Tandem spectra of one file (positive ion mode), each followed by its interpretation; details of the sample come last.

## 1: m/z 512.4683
mass=512.465, height=119 = precursor
mass=288.253, height=166 = C16H34NO3+
mass=271.246, height=142
mass=270.242, height=1000 = C16H32NO2+
mass=92.070, height=101 = C3H10NO2+
mass=74.059, height=50 = C3H8NO+
What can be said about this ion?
Tentative composition C31H62NO4+. Estimated probability 0.87. Retention 1171 s.

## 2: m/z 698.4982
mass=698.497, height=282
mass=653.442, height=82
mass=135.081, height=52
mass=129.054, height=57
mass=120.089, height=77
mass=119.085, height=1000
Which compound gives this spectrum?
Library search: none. Candidate ion formulas, none certain: C42H68NO7+ (score 0.62, explains 79%). The first would be C42H67NO7 as [M+H]+. Assuming C42H68NO7+: fragments: 653.442 C40H61O7+, 135.081 C9H11O+, 129.054 C6H9O3+, 119.085 C9H11+. Retention 1158 s.

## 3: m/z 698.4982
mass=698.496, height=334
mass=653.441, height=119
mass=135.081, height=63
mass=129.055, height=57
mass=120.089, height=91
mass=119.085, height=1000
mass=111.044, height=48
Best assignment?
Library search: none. No confident formula. Fragments with one fitting formula: 135.081 C9H11O+, 119.085 C9H11+. Retention 1157 s.

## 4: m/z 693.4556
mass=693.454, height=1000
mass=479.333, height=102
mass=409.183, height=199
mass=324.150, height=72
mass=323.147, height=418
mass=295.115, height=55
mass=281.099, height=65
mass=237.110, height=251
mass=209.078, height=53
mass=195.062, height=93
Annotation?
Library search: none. Candidate ion formulas, none certain: C37H66NaO10+ (score 0.09, explains 100%). Retention 1204 s.

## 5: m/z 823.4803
mass=823.480, height=1000 = precursor
mass=623.377, height=35
mass=567.244, height=64
mass=537.342, height=67 = C30H49O8+
mass=481.204, height=114 = C22H34NaO10+
mass=451.305, height=49 = C26H43O6+
mass=396.171, height=53
mass=395.169, height=201 = C20H27O8+
mass=367.138, height=81 = C18H23O8+
mass=309.131, height=175 = C14H22NaO6+
mass=281.101, height=140 = C14H17O6+
mass=223.093, height=55 = C10H16NaO4+
mass=195.063, height=79 = C8H12NaO4+
Identity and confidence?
Ion C42H72NaO14+, likely [M+Na]+ of C42H72O14; structure open. Estimated probability 0.90. Retention 1157 s.

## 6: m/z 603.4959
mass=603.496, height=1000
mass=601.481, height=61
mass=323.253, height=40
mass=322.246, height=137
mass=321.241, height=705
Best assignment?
Ion C36H68NaO5+, likely [M+Na]+ of C36H68O5; structure open. Retention 1224 s.

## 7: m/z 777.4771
mass=777.476, height=1000 = precursor
mass=563.353, height=58
mass=495.221, height=122 = C25H35O10+
mass=477.321, height=77 = C28H45O6+
mass=410.188, height=49
mass=409.184, height=229 = C21H29O8+
mass=324.152, height=62
mass=323.146, height=323 = C15H24NaO6+
mass=295.116, height=72 = C13H20NaO6+
mass=281.100, height=106
mass=237.110, height=73 = C11H18NaO4+
mass=223.095, height=32
mass=195.064, height=88 = C10H11O4+
Identity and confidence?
Tentative composition C41H70NaO12+. Estimated probability 0.59. Retention 1168 s.

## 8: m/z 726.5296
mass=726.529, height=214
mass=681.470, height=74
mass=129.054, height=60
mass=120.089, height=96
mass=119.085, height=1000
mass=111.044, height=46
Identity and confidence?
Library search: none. No confident formula. Fragments with one fitting formula: 129.054 C6H9O3+, 119.085 C9H11+. Retention 1202 s.

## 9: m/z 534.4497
mass=534.448, height=1000 = precursor
mass=292.223, height=79
mass=279.232, height=79 = C18H31O2+
mass=270.242, height=153 = C16H32NO2+
Which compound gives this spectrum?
Ion C31H61NNaO4+, likely [M+Na]+ of C31H61NO4; structure open. This ion alone may not settle the call. Estimated probability 0.77. Retention 1170 s.

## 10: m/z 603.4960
mass=603.496, height=1000 = precursor
mass=601.480, height=149
mass=322.245, height=89
mass=321.240, height=487 = C18H34NaO3+
mass=319.225, height=36 = C18H32NaO3+
What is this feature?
Ion C36H68NaO5+, likely [M+Na]+ of C36H68O5; structure open. Estimated probability 0.86. Retention 1222 s.
Ranked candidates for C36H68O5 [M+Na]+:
12-[(Z,12R)-12-hydroxyoctadec-9-enoyl]oxyoctadecanoic acid, CCCCCCC(O)CC=CCCCCCCCC(=O)OC(CCCCCC)CCCCCCCCCCC(=O)O: 0.25
[(Z,12R)-12-hydroxyoctadec-9-enoyl] 12-hydroxyoctadecanoate, CCCCCCC(O)CC=CCCCCCCCC(=O)OC(=O)CCCCCCCCCCC(O)CCCCCC: 0.07
something else: 0.68

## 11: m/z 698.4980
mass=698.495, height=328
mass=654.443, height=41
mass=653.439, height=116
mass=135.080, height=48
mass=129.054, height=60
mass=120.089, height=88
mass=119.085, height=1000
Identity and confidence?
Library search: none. Candidate ion formulas, none certain: C42H68NO7+ (score 0.57, explains 82%). The first would be C42H67NO7 as [M+H]+. Assuming C42H68NO7+: peaks explained: 653.439 C40H61O7+, 135.080 C9H11O+, 129.054 C6H9O3+, 119.085 C9H11+. Mass differences fit C2H7N to 653.439. Retention 1160 s.

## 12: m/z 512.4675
mass=512.467, height=177 = precursor
mass=288.254, height=165 = C16H34NO3+
mass=271.245, height=172
mass=270.242, height=1000 = C16H32NO2+
mass=92.070, height=102 = C3H10NO2+
mass=74.059, height=55 = C3H8NO+
What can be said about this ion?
Tentative composition C31H62NO4+. Estimated probability 0.87. Retention 1170 s.

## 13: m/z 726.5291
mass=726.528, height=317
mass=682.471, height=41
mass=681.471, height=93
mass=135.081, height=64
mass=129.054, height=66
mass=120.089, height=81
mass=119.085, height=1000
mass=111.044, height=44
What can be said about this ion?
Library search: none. No confident formula. Fragments with one fitting formula: 135.081 C9H11O+, 129.054 C6H9O3+, 119.085 C9H11+. Retention 1202 s.

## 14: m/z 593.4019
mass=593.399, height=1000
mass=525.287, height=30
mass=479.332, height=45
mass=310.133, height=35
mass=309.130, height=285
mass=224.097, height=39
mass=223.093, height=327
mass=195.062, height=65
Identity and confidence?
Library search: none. No confident formula. Retention 1181 s.

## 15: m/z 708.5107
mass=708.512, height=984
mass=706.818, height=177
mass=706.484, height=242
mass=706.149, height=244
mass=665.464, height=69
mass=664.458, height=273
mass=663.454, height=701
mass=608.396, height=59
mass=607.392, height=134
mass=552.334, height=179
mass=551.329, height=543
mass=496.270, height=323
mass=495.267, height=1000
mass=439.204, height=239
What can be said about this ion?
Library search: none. Candidate ion formulas, none certain: C44H71NO4P+ (score 0.10, explains 63%). Retention 1342 s.

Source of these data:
Instrument: impact II
This injection: method: positive mode, impact II; run type: blank
Study: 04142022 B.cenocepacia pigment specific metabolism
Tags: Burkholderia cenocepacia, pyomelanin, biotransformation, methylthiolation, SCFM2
